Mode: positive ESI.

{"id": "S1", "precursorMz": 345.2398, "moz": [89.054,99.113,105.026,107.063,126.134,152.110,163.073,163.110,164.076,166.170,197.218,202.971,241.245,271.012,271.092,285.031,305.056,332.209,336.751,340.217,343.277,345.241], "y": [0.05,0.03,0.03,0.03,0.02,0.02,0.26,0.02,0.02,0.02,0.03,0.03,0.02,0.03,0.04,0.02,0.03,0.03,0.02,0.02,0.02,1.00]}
Ion formula probably C20H34NaO3+. Another ion of the same compound would help confirm this. RT = 5.2 min

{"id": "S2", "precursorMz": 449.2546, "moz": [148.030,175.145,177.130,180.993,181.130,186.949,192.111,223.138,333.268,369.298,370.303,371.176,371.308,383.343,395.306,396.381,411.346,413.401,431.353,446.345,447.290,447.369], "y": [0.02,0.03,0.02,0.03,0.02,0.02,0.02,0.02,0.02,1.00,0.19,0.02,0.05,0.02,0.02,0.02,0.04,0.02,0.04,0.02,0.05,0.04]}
Likely 2-[2-(2-tetradecoxyethoxy)ethoxy]ethyl hydrogen sulfate, CCCCCCCCCCCCCCOCCOCCOCCOS(=O)(=O)O or a close isomer (C20H42O7S, [M+Na]+). This scan alone may not settle the call. Estimated probability 0.74. RT = 5.2 min.
Structure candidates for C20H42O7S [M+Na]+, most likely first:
  0.74 2-[2-(2-tetradecoxyethoxy)ethoxy]ethyl hydrogen sulfate, CCCCCCCCCCCCCCOCCOCCOCCOS(=O)(=O)O
  0.26 something else
Annotated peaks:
  m/z 369.298 C20H42NaO4+ loss of SO3

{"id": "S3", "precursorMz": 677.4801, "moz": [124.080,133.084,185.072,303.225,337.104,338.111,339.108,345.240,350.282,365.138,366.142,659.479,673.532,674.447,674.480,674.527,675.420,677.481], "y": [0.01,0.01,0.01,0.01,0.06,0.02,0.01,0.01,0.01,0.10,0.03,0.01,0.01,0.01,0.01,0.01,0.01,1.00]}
Ion formula probably C34H70NaO11+. Another ion of the same compound would help confirm this. RT = 5.3 min

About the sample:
Species: Homo sapiens
Instrument: maXis
This injection: material: skin; clinical group: healthy
Dataset: DrugMetabolism
Keywords: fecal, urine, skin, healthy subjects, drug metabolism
